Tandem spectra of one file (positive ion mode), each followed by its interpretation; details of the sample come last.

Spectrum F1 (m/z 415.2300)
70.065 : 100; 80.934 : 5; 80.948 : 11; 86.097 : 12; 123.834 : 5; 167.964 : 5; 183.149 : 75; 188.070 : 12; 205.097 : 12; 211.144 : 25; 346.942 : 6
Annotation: Likely formula C22H30N4O4 ([M+H]+, ion C22H31N4O4+). A better scan would help confirm this. Estimated probability 0.77. Retention 5.3 min.
Chance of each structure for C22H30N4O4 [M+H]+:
CC(C)CC(NC(=O)C1CCCN1)C(=O)NC(Cc1c[nH]c2ccccc12)C(=O)O: 0.17
CCC(C)C(NC(=O)C1CCCN1)C(=O)NC(Cc1c[nH]c2ccccc12)C(=O)O: 0.07
other: 0.76
Peak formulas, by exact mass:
211.144 C11H19N2O2+
205.097 C11H13N2O2+
188.070 C11H10NO2+
183.149 C10H19N2O+
86.097 C5H12N+
70.065 C4H8N+

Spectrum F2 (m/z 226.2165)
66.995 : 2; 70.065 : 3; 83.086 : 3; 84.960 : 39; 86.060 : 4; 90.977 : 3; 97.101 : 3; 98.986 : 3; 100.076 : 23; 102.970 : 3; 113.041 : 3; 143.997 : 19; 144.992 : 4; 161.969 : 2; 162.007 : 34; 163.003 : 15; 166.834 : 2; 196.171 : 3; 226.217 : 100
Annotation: Composition C14H28NO+; not identified further. This ion alone may not settle the call. Retention 5.3 min.

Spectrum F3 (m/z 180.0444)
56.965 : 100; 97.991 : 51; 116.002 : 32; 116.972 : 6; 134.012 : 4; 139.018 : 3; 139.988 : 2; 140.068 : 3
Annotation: Probably not a sample metabolite as such: calcium adduct ion, CaC6H10N3O+. Estimated probability 0.94. Retention 5.3 min.

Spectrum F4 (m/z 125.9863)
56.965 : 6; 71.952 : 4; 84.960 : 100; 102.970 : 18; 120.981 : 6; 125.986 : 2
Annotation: Probably not a sample metabolite as such: calcium adduct ion, CaC3H4NO2+. Estimated probability 0.65. Retention 5.4 min.

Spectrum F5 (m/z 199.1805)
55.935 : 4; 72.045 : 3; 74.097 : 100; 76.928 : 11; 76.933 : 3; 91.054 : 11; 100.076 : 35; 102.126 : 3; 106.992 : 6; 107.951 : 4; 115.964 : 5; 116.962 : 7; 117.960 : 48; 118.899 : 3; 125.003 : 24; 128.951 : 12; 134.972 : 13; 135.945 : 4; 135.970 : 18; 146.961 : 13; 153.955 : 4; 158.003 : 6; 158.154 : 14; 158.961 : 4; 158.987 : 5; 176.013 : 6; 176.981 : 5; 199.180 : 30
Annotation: Likely formula C11H22N2O ([M+H]+, ion C11H23N2O+). Likely class: Organic carbonic acids and derivatives. Estimated probability 0.77. Retention 5.4 min.
Chance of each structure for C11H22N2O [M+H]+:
3-cyclohexyl-1,1-diethylurea, CCN(CC)C(=O)NC1CCCCC1: 0.34
other: 0.66
Peak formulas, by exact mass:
199.180 precursor
158.154 C9H20NO+ (C2H3N lost)
100.076 C5H10NO+ (C6H13N lost)
91.054 C7H7+
74.097 C4H12N+

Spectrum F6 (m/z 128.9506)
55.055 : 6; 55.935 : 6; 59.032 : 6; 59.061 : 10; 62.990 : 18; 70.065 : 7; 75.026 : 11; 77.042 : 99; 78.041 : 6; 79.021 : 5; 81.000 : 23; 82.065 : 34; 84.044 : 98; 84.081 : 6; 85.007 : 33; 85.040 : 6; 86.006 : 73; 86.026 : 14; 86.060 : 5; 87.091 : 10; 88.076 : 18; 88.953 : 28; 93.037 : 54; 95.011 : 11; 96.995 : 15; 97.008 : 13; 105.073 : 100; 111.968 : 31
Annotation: Best ion formula, uncertain: C2H3Cl2O2+. This spectrum alone may not be enough to confirm it. Much of the strong signal is not assigned to this ion. Retention 5.4 min.

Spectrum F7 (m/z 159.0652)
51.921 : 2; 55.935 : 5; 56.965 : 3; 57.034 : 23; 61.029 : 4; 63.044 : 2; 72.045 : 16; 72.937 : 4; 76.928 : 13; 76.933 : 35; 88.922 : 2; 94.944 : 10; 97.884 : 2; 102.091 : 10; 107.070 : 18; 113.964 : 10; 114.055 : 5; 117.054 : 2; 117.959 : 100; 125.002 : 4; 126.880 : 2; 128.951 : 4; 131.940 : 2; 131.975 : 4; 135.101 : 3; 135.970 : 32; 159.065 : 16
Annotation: Best ion formula, uncertain: C7H11O4+. This spectrum alone may not be enough to confirm it. Much of the strong signal is not assigned to this ion. Retention 5.4 min.

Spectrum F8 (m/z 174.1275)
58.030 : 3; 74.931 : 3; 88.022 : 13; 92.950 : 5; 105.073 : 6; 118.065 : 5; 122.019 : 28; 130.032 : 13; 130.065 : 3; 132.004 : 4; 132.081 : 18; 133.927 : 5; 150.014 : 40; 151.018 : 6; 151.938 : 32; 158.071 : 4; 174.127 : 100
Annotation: Best ion formula, uncertain: C12H16N+. This spectrum alone may not be enough to confirm it. Much of the strong signal is not assigned to this ion. Retention 5.5 min.

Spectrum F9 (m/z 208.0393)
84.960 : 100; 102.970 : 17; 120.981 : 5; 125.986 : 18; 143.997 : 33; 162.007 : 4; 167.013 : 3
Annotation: Probably not a sample metabolite as such: calcium adduct ion, CaC7H10N3O2+. Estimated probability 0.80. Retention 5.5 min.

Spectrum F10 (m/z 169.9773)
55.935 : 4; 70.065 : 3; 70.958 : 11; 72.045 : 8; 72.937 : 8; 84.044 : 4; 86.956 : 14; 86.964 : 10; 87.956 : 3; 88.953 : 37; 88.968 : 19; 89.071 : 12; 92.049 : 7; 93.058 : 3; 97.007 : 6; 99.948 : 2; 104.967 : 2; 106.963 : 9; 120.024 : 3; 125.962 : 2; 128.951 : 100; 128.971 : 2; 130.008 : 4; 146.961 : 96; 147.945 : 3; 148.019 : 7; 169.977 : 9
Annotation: Likely inorganic or metal-containing ion. Estimated probability 0.80. Retention 5.5 min.

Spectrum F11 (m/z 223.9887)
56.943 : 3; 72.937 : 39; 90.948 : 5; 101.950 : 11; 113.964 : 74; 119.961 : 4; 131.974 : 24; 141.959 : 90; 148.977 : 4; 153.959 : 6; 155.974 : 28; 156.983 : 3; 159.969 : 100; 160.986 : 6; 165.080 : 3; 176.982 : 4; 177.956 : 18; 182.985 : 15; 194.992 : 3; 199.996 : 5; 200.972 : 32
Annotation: Likely inorganic or metal-containing ion. Estimated probability 0.80. Retention 5.6 min.

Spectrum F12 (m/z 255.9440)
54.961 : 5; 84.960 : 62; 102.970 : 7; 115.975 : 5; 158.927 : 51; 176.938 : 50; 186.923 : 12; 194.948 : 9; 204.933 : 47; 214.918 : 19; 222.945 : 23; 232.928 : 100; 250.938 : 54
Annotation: Likely inorganic or metal-containing ion. Estimated probability 0.80. Retention 5.6 min.

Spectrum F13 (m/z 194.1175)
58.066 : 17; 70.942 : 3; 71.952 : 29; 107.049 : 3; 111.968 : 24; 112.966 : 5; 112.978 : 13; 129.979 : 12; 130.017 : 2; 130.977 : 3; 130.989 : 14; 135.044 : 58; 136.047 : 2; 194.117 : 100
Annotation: Likely formula C11H16NO2 ([M]+, ion C11H16NO2+). Retention 5.6 min.

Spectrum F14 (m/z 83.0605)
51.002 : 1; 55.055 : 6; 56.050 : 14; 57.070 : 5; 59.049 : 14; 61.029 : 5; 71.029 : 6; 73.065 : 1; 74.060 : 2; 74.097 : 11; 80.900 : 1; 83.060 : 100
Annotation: Composition C4H7N2+; not identified further. Retention 5.6 min.

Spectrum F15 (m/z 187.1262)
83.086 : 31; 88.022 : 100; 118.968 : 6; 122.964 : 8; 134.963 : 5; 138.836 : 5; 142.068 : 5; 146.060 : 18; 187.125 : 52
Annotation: Tentatively 3-cyclohexyl-1,1-dimethylthiourea, CN(C)C(=S)NC1CCCCC1 (C9H18N2S, [M+H]+). A better scan would help confirm this. Estimated probability 0.53. Retention 5.6 min.
Chance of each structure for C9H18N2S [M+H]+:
3-cyclohexyl-1,1-dimethylthiourea, CN(C)C(=S)NC1CCCCC1: 0.53
other: 0.47
Peak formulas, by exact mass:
187.125 precursor
142.068 C7H12NS+ (C2H7N lost)
88.022 C3H6NS+ (C6H13N lost)
83.086 C6H11+

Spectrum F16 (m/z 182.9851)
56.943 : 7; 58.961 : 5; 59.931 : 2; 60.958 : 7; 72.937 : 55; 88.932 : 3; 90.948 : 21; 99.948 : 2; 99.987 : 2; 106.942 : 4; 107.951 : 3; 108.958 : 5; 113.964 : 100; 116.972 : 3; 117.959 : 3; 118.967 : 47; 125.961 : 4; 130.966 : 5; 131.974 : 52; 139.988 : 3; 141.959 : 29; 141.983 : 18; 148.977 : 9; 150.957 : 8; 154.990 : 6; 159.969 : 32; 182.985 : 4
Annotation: Likely inorganic or metal-containing ion. Estimated probability 0.80. Retention 5.6 min.

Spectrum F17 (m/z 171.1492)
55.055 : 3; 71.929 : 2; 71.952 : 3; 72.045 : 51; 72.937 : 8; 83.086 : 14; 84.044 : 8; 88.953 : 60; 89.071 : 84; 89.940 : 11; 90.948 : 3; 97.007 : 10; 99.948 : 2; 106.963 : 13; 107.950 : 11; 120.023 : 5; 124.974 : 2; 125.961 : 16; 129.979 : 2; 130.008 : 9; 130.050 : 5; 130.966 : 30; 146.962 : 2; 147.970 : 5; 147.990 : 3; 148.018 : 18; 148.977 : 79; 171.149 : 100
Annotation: Composition C9H19N2O+; not identified further. Retention 5.7 min.

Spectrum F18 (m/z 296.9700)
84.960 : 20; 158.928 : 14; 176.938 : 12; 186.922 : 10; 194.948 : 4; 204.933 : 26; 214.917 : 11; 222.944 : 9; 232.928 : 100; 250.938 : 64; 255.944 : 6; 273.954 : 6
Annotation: Likely inorganic or metal-containing ion. Estimated probability 0.80. Retention 5.7 min.

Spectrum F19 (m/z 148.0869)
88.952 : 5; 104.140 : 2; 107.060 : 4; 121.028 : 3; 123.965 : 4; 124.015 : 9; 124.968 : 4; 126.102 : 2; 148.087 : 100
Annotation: Best ion formula, uncertain: C8H10N3+. This ion alone may not settle the call. Retention 5.8 min.

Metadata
Acquired on: Q Exactive
Method: C18 RP-UHPLC positive, Q Exactive
Run type: blank
Data set: cheese cultures - Jan 2018
